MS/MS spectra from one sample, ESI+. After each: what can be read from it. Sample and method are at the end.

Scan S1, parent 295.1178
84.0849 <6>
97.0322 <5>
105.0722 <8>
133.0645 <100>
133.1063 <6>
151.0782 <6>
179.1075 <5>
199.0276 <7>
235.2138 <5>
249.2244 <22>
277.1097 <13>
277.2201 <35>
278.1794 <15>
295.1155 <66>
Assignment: Best ion formula, uncertain: C15H19O6+. This scan alone may not settle the call. tR 0.7 min.
Peak assignments: 295.1155 precursor; 277.1097 C15H17O5+ (loss of H2O); 179.1075 C11H15O2+ (loss of C4H4O4); 133.0645 C9H9O+ (loss of C6H10O5)

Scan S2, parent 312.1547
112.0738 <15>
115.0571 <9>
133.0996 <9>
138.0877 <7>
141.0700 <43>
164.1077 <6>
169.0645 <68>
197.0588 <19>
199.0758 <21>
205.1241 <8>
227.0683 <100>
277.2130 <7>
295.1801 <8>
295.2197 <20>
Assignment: Candidate ion formulas, none certain: C14H22N3O5+, score 0.20. Small ions: 141.0700 C11H9+. tR 0.7 min.

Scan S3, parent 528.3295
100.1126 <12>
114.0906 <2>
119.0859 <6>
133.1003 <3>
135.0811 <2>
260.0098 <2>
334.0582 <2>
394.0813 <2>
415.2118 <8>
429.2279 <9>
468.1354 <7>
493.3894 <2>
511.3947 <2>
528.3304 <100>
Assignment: Candidate ion formulas, none certain: C31H46NO6+, score 0.19. Small ions: 119.0859 C9H11+, 100.1126 C6H14N+. tR 0.8 min.

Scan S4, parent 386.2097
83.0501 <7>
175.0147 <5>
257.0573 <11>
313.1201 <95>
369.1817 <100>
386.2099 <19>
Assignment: Best ion formula, uncertain: C19H33NO5P+. tR 0.8 min.
Peak assignments: 386.2099 precursor; 369.1817 C19H30O5P+ (loss of NH3); 313.1201 C15H22O5P+ (loss of C4H11N); 257.0573 C11H14O5P+ (loss of C8H19N); 175.0147 C6H8O4P+; 83.0501 C5H7O+

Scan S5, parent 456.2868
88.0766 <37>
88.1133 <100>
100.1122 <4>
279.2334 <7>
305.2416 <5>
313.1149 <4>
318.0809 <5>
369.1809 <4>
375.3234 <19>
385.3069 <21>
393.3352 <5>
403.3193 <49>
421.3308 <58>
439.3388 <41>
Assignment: Small ions: 88.1133 C5H14N+, 88.0766 C4H10NO+. tR 0.8 min.

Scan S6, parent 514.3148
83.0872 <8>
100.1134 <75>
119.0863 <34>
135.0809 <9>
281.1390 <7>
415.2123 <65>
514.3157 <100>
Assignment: Candidate ion formulas, none certain: C30H44NO6+, score 0.37. Small ions: 119.0863 C9H11+, 100.1134 C6H14N+. tR 0.8 min.

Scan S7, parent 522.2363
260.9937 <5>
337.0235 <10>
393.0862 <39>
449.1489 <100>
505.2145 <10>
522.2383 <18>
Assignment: Candidate ion formulas, none certain: C23H40NO10S+, score 0.20. tR 0.8 min.

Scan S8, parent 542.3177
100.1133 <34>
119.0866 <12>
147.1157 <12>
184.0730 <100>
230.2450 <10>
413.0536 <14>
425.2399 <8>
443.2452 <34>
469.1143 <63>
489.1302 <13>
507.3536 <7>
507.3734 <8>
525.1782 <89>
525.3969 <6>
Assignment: Small ions: 119.0866 C9H11+, 100.1133 C6H14N+. tR 0.9 min.

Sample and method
Species: Homo sapiens
Clinical group: healthy control
Material: plasma
Treatment: rest
Method: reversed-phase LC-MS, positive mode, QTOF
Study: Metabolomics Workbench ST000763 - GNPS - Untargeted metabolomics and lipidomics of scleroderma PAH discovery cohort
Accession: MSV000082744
